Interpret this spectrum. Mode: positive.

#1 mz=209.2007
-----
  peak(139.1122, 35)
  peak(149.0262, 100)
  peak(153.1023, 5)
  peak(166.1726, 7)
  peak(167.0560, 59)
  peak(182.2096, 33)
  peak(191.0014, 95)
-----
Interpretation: Composition C13H25N2+; not identified further. This scan alone may not settle the call. Some main peaks are unassigned, so the spectrum may be mixed. Retention time: 29.0 min.

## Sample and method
MS platform: LTQ Velos ETD
Method: lipidomics LC-MS/MS positive mode
Run type: blank
Title: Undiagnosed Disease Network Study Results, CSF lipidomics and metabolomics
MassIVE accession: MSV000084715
